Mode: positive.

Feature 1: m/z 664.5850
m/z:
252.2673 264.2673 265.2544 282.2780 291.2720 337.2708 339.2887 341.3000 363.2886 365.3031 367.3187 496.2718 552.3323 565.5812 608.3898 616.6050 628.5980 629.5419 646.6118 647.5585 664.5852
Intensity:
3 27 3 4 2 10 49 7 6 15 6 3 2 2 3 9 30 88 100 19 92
Composition C41H78NO5+; not identified further. Elutes at 491 s.

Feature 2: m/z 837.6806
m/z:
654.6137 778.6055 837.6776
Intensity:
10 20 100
Likely the lipid SM 42:1;O2 (C47H95N2O6P, [M+Na]+). Estimated probability 0.86. Elutes at 493 s.
Peaks: 837.6776 precursor | 778.6055 C44H86NNaO6P+

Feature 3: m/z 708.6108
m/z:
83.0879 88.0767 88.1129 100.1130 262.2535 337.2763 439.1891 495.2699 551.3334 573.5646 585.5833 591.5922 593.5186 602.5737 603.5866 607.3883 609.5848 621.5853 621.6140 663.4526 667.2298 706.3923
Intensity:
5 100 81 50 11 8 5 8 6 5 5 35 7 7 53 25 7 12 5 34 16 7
Best ion formula, uncertain: C43H82NO6+. The call may need more than this one scan. Estimated probability 0.63. Elutes at 484 s.
Peaks: 602.5737 C36H76NO5+ | 585.5833 C37H77O4+ | 573.5646 C39H73O2+ | 262.2535 C18H32N+

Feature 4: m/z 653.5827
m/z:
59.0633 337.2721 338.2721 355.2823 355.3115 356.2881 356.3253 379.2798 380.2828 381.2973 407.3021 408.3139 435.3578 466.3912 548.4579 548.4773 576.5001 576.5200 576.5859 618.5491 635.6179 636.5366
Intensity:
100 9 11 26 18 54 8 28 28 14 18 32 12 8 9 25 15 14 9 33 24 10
Best ion formula, uncertain: C39H77N2O5+. A better scan would help confirm this. Elutes at 478 s.

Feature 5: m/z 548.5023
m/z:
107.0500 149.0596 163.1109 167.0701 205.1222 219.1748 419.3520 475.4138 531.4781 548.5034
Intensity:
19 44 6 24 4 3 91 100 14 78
[M+NH4]+ of C35H62O3; probably Irganox 1076, CCCCCCCCCCCCCCCCCCOC(=O)CCc1cc(C(C)(C)C)c(O)c(C(C)(C)C)c1 or a near isomer. Class: Fatty Acyls. Estimated probability 0.87. Elutes at 488 s.
Peaks: 548.5034 precursor | 531.4781 C35H63O3+ | 475.4138 C31H55O3+ | 419.3520 C27H47O3+ | 167.0701 C9H11O3+ | 163.1109 C11H15O+ | 149.0596 C9H9O2+ | 107.0500 C7H7O+
Ranked candidates for C35H62O3 [M+NH4]+: Irganox 1076, CCCCCCCCCCCCCCCCCCOC(=O)CCc1cc(C(C)(C)C)c(O)c(C(C)(C)C)c1: 39% | octadecyl 3-(2,3-ditert-butyl-4-hydroxyphenyl)propanoate, CCCCCCCCCCCCCCCCCCOC(=O)CCc1ccc(O)c(C(C)(C)C)c1C(C)(C)C: 3% | something else: 58%

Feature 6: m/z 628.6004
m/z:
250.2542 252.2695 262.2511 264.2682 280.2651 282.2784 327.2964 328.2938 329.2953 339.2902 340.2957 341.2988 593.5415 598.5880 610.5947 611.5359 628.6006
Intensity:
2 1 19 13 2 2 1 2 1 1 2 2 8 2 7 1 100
Composition C42H78NO2+; not identified further. Elutes at 486 s.

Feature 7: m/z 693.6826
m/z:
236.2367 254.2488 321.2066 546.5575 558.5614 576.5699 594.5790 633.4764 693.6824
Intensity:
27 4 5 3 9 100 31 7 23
Formula candidates: C44H89N2O3+ 0.26. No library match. Elutes at 479 s.

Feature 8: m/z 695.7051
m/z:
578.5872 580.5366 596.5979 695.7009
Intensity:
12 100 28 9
Reads as inorganic or metal-containing ion. Estimated probability 0.80. Elutes at 489 s.

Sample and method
Organism: Homo sapiens
Study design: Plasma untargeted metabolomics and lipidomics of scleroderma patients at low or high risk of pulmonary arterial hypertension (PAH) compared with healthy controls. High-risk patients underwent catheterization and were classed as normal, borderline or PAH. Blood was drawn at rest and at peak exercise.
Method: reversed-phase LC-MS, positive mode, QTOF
Clinical group: healthy control
Material: plasma
Treatment: rest
Data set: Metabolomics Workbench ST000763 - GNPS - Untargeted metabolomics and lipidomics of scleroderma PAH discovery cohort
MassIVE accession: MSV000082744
